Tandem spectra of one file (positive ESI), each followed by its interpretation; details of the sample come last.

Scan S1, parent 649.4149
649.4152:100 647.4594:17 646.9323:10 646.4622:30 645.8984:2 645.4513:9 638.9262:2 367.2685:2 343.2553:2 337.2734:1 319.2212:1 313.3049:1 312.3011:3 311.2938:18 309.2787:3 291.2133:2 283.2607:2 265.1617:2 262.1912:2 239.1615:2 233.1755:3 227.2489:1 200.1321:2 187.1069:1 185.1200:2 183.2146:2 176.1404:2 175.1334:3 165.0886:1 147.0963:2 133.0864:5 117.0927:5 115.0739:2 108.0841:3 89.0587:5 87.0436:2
Small ions: 89.0587 C4H9O2+, 87.0436 C4H7O2+. Possible markers: 89.0587 (polyethylene glycol unit). tR 7.7 min.

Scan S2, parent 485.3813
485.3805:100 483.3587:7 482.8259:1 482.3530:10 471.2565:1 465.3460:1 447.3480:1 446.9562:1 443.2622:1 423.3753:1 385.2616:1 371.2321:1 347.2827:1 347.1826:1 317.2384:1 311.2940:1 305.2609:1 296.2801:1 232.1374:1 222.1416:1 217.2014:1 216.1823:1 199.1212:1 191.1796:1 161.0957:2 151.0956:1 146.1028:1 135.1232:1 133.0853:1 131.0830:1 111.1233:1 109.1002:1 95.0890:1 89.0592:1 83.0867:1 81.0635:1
Best ion formula, uncertain: C26H54NaO6+. This scan alone may not settle the call. tR 7.7 min.

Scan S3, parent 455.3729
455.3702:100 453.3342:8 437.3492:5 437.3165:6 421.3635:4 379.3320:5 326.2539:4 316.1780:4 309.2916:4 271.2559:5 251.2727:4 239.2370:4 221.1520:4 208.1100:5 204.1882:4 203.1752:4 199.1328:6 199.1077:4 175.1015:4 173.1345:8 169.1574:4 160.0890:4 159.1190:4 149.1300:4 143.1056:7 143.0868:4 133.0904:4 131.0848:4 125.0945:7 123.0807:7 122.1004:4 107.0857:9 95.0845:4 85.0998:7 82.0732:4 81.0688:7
Best ion formula, uncertain: C27H51O5+. Another ion of the same compound would help confirm this. tR 7.7 min.

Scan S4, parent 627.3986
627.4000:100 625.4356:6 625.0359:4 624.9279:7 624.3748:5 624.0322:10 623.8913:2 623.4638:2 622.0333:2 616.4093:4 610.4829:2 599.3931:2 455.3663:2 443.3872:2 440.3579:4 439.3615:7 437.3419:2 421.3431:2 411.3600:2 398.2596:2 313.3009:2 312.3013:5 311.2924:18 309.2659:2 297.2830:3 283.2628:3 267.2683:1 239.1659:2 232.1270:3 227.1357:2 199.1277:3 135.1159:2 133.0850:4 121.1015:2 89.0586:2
Small ions: 135.1159 C10H15+, 121.1015 C9H13+, 89.0586 C4H9O2+. tR 7.7 min.

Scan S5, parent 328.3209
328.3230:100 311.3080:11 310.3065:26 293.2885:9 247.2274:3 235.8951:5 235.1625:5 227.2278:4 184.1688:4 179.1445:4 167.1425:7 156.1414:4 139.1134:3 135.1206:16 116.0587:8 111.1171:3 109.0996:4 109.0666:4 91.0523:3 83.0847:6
Small ions: 111.1171 C8H15+, 83.0847 C6H11+. tR 7.7 min.

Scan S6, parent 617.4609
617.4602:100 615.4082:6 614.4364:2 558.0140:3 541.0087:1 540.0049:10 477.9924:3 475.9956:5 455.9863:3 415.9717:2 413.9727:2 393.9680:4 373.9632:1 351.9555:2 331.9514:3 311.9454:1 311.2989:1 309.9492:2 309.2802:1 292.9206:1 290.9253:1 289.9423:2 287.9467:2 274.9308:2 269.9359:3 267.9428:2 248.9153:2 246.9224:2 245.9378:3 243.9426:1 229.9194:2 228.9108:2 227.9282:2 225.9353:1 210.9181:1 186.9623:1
Best ion formula, uncertain: C32H66NaO9+. Another ion of the same compound would help confirm this. tR 7.7 min.

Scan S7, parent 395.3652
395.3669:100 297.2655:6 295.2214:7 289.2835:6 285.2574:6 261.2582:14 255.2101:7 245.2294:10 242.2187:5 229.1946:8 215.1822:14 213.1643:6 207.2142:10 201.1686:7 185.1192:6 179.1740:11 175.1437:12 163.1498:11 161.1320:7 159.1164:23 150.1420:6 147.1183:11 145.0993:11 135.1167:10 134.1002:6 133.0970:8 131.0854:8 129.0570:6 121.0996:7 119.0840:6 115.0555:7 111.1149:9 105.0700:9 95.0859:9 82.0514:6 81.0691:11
Best ion formula, uncertain: C29H47+. This scan alone may not settle the call. tR 7.7 min.

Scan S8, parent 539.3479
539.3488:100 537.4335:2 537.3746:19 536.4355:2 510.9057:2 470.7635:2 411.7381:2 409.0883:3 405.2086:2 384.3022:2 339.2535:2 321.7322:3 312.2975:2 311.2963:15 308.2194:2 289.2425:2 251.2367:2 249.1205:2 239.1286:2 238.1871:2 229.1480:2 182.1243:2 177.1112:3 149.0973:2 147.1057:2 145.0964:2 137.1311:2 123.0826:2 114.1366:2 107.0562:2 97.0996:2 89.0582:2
Small ions: 145.0964 C6H13N2O2+, 137.1311 C10H17+. tR 7.8 min.

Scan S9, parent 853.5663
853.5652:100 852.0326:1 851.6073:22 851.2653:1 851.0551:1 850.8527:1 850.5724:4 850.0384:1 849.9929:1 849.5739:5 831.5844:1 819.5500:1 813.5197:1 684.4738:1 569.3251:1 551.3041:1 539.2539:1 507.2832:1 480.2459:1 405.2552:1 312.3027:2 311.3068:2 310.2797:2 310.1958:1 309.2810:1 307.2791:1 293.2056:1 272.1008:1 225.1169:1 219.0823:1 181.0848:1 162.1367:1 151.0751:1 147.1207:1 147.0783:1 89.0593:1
Best ion formula, uncertain: C42H86KO14+. Another ion of the same compound would help confirm this. tR 7.8 min.

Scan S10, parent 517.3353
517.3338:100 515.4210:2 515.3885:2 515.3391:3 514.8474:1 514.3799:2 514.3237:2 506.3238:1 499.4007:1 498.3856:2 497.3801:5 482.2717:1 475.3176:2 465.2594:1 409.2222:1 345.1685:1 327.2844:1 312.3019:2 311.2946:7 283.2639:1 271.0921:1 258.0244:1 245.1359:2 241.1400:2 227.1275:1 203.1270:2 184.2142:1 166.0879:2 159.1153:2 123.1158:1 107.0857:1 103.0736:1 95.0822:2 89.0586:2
Best ion formula, uncertain: C27H49O9+. This scan alone may not settle the call. tR 7.8 min.

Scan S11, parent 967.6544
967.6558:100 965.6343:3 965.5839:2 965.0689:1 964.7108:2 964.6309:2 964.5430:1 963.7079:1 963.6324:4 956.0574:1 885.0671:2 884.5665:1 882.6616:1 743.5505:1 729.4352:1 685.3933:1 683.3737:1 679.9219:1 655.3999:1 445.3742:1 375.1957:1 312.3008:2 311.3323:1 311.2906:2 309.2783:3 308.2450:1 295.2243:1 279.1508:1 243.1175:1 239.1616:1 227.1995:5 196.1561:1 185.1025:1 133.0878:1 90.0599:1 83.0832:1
Best ion formula, uncertain: C48H96NaO17+. Another ion of the same compound would help confirm this. tR 7.8 min.

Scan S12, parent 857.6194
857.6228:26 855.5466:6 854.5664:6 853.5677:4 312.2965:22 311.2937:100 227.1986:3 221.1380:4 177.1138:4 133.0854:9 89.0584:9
Best ion formula, uncertain: C44H89O15+. Another ion of the same compound would help confirm this. tR 7.8 min.
Annotated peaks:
  857.6228 C44H89O15+ (precursor)
  311.2937 C20H39O2+
  221.1380 C10H21O5+
  133.0854 C6H13O3+
  89.0584 C4H9O2+

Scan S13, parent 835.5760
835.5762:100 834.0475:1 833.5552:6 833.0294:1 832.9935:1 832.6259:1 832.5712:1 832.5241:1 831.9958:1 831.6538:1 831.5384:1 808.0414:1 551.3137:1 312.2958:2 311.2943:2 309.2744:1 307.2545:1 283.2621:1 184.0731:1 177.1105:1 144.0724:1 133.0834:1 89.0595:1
Best ion formula, uncertain: C42H84NaO14+. Another ion of the same compound would help confirm this. tR 7.8 min.

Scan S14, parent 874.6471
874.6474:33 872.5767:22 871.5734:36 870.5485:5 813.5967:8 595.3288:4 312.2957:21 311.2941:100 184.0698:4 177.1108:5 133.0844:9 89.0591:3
Best ion formula, uncertain: C44H92NO15+. tR 7.8 min.
Candidates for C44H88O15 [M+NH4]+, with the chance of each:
  CCCCCCCCCCCCCCCCCC(=O)OCCOCCOCCOCCOCCOCCOCCOCCOCCOCCOCCOCCOCCO (in silico) (0.19)
  not listed (0.81)
Annotated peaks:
  874.6474 C44H92NO15+ (precursor)
  311.2941 C20H39O2+
  177.1108 C8H17O4+
  133.0844 C6H13O3+

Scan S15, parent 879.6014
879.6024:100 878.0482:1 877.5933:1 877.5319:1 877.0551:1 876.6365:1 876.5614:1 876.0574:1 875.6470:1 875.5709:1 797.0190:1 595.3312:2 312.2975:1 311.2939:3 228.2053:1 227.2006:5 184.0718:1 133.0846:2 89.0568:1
Best ion formula, uncertain: C44H88NaO15+. Another ion of the same compound would help confirm this. tR 7.8 min.

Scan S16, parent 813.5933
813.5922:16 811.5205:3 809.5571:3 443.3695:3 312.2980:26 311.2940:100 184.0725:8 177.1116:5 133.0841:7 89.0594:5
Tentatively CCCCCCCCCCCCCCCCCC(=O)OCCOCCOCCOCCOCCOCCOCCOCCOCCOCCOCCOCCO or a related isomer (C42H84O14, [M+H]+). This scan alone may not settle the call. tR 7.8 min.
Candidates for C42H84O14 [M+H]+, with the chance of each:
  CCCCCCCCCCCCCCCCCC(=O)OCCOCCOCCOCCOCCOCCOCCOCCOCCOCCOCCOCCO (0.54)
  CCCCCCCCC(CCCCCCCC)C(=O)OCCOCCOCCOCCOCCOCCOCCOCCOCCOCCOCCOCCO (0.03)
  not listed (0.43)
Annotated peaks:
  813.5922 C42H85O14+ (precursor)
  311.2940 C20H39O2+
  177.1116 C8H17O4+
  89.0594 C4H9O2+
